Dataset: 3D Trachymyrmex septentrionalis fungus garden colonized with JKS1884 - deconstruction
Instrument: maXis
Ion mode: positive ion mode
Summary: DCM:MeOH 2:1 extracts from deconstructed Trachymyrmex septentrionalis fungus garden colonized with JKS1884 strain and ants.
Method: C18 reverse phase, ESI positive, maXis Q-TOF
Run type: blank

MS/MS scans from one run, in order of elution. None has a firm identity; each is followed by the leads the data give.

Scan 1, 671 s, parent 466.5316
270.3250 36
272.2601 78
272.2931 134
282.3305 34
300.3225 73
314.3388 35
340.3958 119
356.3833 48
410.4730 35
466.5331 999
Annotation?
Tentative composition C32H68N+. This scan alone may not settle the call.

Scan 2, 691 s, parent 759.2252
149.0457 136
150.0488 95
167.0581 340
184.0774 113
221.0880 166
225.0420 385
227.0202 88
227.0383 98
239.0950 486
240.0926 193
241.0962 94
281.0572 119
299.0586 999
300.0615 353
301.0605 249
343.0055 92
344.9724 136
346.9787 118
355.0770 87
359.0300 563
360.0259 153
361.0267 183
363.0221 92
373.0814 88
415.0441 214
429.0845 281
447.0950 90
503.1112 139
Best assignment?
Likely siloxane background ion. (p = 0.95)

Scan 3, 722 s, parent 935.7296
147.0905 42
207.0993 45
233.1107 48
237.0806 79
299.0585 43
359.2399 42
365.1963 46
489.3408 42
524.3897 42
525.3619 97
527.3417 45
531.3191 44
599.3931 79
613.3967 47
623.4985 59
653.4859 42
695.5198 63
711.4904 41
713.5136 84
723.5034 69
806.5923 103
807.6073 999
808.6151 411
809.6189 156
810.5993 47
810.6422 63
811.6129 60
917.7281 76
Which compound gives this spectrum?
Tentative composition C57H100NaO8+. The call may need more than this one scan.
